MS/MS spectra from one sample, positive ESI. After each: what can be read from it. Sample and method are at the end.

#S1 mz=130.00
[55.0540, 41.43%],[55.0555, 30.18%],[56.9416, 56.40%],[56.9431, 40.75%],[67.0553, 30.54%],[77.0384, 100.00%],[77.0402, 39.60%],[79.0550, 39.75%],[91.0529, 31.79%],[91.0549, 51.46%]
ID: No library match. No formula scored well. It comes off at 580 s.

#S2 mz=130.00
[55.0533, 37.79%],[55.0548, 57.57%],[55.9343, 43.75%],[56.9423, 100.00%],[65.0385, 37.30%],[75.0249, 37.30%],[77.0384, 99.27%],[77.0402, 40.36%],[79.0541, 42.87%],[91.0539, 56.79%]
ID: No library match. No formula scored well. It comes off at 583 s.

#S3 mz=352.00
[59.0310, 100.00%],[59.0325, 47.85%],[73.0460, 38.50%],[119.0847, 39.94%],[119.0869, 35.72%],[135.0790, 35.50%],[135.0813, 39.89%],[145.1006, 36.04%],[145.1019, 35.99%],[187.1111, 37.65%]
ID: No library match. No formula scored well. It comes off at 593 s.

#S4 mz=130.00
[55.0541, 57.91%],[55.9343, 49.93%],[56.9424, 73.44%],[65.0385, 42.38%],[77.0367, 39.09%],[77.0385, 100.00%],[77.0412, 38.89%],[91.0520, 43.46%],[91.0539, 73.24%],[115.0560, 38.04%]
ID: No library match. No formula scored well. It comes off at 594 s.

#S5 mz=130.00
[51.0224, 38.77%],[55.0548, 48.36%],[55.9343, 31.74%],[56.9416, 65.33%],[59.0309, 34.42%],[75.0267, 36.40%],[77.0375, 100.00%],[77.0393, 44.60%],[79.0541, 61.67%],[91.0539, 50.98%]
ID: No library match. No formula scored well. It comes off at 601 s.

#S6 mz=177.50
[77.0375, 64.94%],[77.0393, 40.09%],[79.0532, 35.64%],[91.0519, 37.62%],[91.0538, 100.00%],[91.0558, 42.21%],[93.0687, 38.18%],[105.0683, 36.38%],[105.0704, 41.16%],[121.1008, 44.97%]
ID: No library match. No formula scored well. It comes off at 606 s.

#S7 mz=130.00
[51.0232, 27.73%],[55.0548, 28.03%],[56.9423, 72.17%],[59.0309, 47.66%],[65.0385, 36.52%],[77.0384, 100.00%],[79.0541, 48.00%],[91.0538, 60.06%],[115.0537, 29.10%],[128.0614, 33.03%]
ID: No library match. No formula scored well. It comes off at 617 s.

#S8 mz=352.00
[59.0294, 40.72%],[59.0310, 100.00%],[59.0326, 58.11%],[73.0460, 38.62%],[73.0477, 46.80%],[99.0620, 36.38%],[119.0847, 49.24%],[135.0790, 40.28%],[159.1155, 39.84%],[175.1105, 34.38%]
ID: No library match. No formula scored well. It comes off at 618 s.

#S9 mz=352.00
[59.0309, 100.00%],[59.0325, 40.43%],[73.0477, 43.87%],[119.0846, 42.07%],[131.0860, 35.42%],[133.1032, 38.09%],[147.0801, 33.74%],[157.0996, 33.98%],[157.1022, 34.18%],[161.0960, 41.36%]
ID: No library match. No formula scored well. By mass alone: 131.0860 C10H11+. It comes off at 626 s.

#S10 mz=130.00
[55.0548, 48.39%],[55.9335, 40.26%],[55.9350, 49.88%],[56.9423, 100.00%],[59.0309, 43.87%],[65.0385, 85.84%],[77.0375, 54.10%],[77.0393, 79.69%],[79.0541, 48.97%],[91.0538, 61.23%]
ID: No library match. No formula scored well. It comes off at 643 s.

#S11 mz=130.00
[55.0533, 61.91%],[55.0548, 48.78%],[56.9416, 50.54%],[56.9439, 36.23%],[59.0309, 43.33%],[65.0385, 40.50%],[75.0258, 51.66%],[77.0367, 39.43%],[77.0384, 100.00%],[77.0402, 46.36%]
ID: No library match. No formula scored well. It comes off at 645 s.

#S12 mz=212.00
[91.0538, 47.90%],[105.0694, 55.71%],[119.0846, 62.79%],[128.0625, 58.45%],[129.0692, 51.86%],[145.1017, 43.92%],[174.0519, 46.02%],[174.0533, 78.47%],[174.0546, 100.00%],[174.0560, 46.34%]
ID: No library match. No formula scored well. It comes off at 649 s.

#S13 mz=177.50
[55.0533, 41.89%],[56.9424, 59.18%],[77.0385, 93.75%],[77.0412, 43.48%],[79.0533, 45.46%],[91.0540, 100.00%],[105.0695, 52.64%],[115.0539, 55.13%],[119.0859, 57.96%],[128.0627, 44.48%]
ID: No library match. No formula scored well. It comes off at 675 s.

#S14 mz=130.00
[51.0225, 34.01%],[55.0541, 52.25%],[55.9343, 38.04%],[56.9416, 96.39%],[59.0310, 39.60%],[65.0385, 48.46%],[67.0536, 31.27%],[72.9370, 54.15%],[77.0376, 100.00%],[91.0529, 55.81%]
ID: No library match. No formula scored well. It comes off at 681 s.

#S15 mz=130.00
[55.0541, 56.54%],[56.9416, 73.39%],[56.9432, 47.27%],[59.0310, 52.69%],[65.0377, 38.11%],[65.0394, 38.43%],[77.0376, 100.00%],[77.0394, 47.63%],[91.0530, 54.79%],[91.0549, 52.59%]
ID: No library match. No formula scored well. It comes off at 682 s.

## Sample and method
Species named by the depositors: Water
This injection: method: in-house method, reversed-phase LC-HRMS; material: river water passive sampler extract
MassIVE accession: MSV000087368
